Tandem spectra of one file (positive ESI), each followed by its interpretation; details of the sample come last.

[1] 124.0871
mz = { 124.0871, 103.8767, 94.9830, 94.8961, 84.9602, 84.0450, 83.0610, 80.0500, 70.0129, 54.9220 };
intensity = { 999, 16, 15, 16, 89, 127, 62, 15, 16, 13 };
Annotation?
Ion formula probably C6H10N3+. Elutes at 4.9 min.

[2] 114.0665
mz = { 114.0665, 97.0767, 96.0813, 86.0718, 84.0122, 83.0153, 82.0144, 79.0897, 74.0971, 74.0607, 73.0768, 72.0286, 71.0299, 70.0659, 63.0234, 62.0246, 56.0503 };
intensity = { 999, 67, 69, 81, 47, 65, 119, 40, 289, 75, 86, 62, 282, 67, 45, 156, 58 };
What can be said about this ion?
Ion formula probably C4H8N3O+. The call may need more than this one scan. Elutes at 5.5 min.

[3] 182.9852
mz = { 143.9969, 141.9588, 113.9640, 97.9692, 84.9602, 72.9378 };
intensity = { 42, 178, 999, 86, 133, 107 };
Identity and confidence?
Reads as inorganic or metal-containing ion. Elutes at 4.5 min.

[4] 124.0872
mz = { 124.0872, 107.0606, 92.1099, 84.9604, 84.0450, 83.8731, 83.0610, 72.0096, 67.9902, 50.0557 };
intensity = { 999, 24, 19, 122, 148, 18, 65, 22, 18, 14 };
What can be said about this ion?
Ion formula probably C6H10N3+. Elutes at 4.6 min.

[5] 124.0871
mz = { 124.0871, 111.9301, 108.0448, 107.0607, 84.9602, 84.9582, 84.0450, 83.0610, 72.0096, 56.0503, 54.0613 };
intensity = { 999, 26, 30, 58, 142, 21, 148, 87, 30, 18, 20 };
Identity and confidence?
Ion formula probably C6H10N3+. Elutes at 4.2 min.

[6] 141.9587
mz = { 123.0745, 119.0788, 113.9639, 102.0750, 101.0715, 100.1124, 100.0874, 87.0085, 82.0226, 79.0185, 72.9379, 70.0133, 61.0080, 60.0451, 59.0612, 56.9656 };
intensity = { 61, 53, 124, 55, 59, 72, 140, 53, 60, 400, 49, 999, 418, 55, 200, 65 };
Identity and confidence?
Reads as inorganic or metal-containing ion. This scan alone may not settle the call. Elutes at 5.6 min.

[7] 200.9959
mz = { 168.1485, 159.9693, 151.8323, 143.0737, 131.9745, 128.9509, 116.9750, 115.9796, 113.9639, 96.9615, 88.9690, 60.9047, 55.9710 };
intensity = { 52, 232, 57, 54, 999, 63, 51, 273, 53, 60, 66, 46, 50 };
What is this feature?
Reads as inorganic or metal-containing ion. Elutes at 5.5 min.

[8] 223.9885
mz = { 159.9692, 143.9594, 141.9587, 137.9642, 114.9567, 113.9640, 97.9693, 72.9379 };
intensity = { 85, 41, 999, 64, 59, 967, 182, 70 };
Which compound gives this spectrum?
Reads as inorganic or metal-containing ion. Elutes at 5.5 min.

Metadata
Mass spectrometer: Q Exactive
Study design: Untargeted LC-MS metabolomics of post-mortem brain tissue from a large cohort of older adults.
Run type: blank
Study: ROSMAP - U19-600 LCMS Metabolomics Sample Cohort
